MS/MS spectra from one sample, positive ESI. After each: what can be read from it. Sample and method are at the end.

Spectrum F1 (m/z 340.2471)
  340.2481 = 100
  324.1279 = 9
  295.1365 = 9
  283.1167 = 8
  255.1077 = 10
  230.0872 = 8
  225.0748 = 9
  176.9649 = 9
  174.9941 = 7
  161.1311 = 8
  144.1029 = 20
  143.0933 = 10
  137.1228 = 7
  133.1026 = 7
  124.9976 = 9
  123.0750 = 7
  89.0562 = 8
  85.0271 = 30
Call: Tentative composition C19H34NO4+. Eluted at 6.3 min.

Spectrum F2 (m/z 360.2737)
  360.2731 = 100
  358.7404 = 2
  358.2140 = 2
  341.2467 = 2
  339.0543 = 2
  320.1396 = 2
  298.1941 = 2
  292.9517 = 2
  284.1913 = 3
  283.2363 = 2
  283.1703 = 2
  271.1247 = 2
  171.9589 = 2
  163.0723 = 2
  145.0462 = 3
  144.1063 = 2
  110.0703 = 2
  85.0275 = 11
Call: Tentative composition C19H38NO5+. Eluted at 6.4 min.

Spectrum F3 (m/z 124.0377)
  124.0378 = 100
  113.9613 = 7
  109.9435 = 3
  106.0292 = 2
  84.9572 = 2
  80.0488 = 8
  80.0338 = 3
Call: Tentatively nicotinic acid, O=C(O)c1cccnc1 (C6H5NO2, [M+H]+). Eluted at 6.4 min.

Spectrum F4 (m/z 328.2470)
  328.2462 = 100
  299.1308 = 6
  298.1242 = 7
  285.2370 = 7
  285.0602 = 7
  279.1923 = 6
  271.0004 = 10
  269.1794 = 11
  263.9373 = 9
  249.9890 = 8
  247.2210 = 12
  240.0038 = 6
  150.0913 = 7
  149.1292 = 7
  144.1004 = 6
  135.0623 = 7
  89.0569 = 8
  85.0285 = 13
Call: Tentative composition C18H34NO4+. Eluted at 6.4 min.

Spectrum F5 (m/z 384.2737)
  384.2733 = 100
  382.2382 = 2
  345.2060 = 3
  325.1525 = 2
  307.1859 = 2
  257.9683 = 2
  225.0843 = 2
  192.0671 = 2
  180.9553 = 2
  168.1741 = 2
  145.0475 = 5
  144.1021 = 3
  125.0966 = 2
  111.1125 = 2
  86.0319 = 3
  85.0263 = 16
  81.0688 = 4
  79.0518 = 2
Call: Tentative composition C21H38NO5+. Eluted at 6.5 min.

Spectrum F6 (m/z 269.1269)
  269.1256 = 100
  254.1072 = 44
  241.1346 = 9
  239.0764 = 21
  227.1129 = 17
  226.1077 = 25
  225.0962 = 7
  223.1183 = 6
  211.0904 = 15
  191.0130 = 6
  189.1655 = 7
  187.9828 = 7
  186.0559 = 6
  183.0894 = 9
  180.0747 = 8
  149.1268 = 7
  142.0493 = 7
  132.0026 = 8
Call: Tentative composition C16H17N2O2+. Eluted at 6.5 min.

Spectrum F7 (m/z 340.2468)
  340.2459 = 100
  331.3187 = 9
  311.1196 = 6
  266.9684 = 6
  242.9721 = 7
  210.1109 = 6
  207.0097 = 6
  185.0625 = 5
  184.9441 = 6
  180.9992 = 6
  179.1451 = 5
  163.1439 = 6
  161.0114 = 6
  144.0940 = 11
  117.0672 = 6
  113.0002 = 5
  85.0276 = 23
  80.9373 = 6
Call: Tentative composition C19H34NO4+. Eluted at 6.5 min.

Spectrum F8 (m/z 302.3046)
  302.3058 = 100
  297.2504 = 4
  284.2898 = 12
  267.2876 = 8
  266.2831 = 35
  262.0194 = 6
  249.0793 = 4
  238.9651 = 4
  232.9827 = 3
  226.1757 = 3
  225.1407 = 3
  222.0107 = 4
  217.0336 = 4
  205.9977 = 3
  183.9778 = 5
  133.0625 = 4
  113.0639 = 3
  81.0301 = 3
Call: Ion formula C18H40NO2+; adduct and structure open. Eluted at 6.5 min.

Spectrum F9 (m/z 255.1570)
  255.1564 = 57 = C14H23O4+ (precursor)
  237.1496 = 12
  231.1080 = 17
  212.0087 = 9
  208.1276 = 11
  196.1444 = 17
  195.1364 = 100 = C12H19O2+ (C2H4O2 lost)
  184.9904 = 10
  180.0113 = 11
  175.0372 = 16
  167.1420 = 20 = C11H19O+ (C3H4O3 lost)
  156.9376 = 12
  155.9713 = 11
  137.0980 = 18
  135.0813 = 12
  130.9580 = 12
  123.0774 = 10
  109.1015 = 14 = C8H13+
Call: Tentative composition C14H23O4+. This spectrum alone may not be enough to confirm it. Confidence 0.61. Eluted at 6.5 min.

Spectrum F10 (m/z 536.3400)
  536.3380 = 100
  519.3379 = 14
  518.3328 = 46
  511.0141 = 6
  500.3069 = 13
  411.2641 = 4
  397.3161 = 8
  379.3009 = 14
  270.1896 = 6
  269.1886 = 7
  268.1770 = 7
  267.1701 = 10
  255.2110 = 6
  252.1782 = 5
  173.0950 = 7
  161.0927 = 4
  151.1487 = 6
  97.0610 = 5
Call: No formula scored well. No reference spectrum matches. Eluted at 6.6 min.

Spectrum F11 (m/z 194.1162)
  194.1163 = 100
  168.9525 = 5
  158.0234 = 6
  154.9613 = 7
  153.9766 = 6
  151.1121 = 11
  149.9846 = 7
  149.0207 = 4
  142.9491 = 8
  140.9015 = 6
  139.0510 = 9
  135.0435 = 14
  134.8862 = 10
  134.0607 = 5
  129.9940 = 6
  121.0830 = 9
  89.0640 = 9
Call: Tentative composition C11H16NO2+. A better scan would help confirm this. Eluted at 6.6 min.

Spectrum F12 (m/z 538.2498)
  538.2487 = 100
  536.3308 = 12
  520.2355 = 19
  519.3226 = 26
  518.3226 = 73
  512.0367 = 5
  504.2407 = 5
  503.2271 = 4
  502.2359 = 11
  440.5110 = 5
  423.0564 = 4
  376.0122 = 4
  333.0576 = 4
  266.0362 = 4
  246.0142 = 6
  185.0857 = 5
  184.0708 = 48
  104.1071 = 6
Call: Mass differences fit H2O to 520.2355. Low-mass fragments fit 104.1071 C5H14NO+. No formula scored well. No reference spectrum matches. Eluted at 6.6 min.

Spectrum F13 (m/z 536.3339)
  536.3344 = 25 = C26H51NO8P+ (precursor)
  519.3259 = 34
  518.3178 = 78 = C26H49NO7P+ (H2O lost)
  505.6671 = 11
  502.2318 = 22
  479.4690 = 11
  475.2435 = 16
  421.2471 = 11 = C24H38O4P+
  399.3210 = 15
  381.3221 = 14
  360.9051 = 11
  356.9284 = 11
  330.3137 = 11 = C23H40N+
  258.0992 = 13
  184.0720 = 100 = C5H15NO4P+
  137.0627 = 22
  124.9990 = 17 = C2H6O4P+
  104.1064 = 50 = C5H14NO+
Call: Tentative composition C26H51NO8P+. Likely class: Glycerophospholipids. Confidence 0.63. Eluted at 6.6 min.

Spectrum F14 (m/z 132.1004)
  132.1000 = 88 = C6H14NO2+ (precursor)
  126.0907 = 7
  118.9080 = 12
  100.0252 = 10
  98.0201 = 7
  97.0625 = 8
  91.0530 = 5
  86.0949 = 100 = C5H12N+ (CH2O2 lost)
  85.9842 = 7
Call: Ion C6H14NO2+, likely [M+H]+ of C6H13NO2; structure open. Likely class: Carboxylic acids and derivatives. A better scan would help confirm this. Confidence 0.92. Eluted at 6.6 min.
Candidates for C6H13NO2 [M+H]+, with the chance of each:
Leucine, CC(C)CC(N)C(=O)O 0.47
Isoleucine, CCC(C)C(N)C(=O)O 0.06
other 0.47

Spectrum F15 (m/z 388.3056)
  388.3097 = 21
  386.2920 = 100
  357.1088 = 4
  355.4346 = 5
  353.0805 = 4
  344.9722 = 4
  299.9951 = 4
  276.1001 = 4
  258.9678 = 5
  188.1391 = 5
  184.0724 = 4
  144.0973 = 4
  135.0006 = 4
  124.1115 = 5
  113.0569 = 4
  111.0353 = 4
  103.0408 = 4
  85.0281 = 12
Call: Low-mass fragments fit 124.1115 C8H14N+, 85.0281 C4H5O2+. No formula scored well. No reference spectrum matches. Eluted at 6.7 min.

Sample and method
Source: Mus musculus
Instrument: Bruker impact HD (Q-TOF)
Run details: time: embryonic day 15.5
Title: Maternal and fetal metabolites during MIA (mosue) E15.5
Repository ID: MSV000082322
